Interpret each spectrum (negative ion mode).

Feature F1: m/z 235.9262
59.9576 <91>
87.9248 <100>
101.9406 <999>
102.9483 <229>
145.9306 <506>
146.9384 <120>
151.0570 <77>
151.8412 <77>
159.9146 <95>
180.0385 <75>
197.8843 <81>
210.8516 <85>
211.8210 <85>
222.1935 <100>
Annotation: Reads as inorganic or metal-containing ion. (p = 0.80). RT = 480 s Collision energy 35.

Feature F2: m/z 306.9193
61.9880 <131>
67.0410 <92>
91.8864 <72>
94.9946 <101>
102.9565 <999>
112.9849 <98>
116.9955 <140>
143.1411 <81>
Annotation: Reads as salt cluster ion (C4O4ClF6Na2-). (p = 0.94). RT = 481 s Collision energy 35.

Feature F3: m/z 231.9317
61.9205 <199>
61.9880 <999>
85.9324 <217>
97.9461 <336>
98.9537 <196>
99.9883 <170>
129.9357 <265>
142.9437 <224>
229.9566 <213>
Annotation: Reads as inorganic or metal-containing ion. (p = 0.80). RT = 482 s Collision energy 35.

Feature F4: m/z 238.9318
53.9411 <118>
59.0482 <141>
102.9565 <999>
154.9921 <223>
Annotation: Reads as inorganic or metal-containing ion. (p = 0.65). RT = 483 s Collision energy 35.

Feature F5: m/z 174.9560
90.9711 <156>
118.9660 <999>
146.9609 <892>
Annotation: Reads as calcium adduct ion (CaC3H3O6-). (p = 0.89). RT = 483 s Collision energy 35.

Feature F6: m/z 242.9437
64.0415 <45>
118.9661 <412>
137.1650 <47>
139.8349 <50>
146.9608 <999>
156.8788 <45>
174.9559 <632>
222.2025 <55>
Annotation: Reads as inorganic or metal-containing ion. A better scan would help confirm this. (p = 0.78). RT = 484 s Collision energy 35.

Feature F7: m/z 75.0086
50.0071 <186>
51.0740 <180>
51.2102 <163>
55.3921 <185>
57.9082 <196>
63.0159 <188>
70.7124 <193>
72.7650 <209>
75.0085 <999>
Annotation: Ion formula probably C2H3O3-. A better scan would help confirm this. Much of the strong signal is not assigned to this ion. RT = 484 s Collision energy 35.

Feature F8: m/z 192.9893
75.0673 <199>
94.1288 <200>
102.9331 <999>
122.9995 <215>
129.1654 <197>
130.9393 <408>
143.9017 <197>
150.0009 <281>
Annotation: Reads as inorganic or metal-containing ion. (p = 0.80). RT = 486 s Collision energy 35.

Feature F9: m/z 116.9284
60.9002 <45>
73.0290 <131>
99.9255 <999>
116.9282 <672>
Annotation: Reads as inorganic or metal-containing ion. A better scan would help confirm this. (p = 0.78). RT = 487 s Collision energy 35.

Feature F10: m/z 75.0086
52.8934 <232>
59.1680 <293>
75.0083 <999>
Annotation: Ion formula probably C2H3O3-. A better scan would help confirm this. RT = 490 s Collision energy 35.

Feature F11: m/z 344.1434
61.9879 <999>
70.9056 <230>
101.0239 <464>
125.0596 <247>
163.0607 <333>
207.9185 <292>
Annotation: Ion formula probably C16H23O8-. What was isolated is the M+1 isotope of that ion. RT = 490 s Collision energy 35.

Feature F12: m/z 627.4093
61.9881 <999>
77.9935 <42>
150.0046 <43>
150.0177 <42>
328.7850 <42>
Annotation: No confident match or formula. RT = 490 s Collision energy 35.

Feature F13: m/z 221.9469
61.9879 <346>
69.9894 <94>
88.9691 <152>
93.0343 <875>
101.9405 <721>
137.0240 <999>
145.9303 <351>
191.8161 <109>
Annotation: Reads as metal adduct ion. (p = 0.56) The spectrum may be mixed. RT = 491 s Collision energy 35.

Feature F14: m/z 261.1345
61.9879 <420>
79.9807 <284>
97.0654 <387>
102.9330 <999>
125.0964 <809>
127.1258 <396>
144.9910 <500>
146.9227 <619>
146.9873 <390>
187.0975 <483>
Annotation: The ion is C12H21O6-. Much of the strong signal is not assigned to this ion. The spectrum may be mixed. RT = 492 s Collision energy 35.

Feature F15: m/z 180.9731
56.0417 <68>
64.0013 <70>
68.9953 <80> CF3-
92.9197 <105>
92.9932 <140>
112.9853 <999> C2F3O2- (loss of CHNaO2)
136.9835 <147> C2HF3NaO2- (loss of CO2)
Annotation: Likely Trifluoroacetic acid, O=C(O)C(F)(F)F (C2HF3O2, [M-H+HCOONa]-). Likely class: Carboxylic acids and derivatives. This ion alone may not settle the call. (p = 0.76). RT = 493 s Collision energy 35.

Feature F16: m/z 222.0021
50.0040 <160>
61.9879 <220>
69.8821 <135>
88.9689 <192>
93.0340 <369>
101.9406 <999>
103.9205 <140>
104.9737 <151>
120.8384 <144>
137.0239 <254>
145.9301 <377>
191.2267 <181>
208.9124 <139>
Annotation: Reads as inorganic or metal-containing ion. (p = 0.65) The spectrum may be mixed. RT = 493 s Collision energy 35.

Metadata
Sample origin: Vibrio cholerae
Instrument: Thermo Fusion Orbitrap
Study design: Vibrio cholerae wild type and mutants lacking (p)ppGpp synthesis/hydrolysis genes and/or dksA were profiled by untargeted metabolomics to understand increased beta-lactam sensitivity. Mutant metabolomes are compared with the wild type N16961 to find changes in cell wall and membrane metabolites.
Method: rp neg
Strain: N16961 background
Material: bacterial cells
This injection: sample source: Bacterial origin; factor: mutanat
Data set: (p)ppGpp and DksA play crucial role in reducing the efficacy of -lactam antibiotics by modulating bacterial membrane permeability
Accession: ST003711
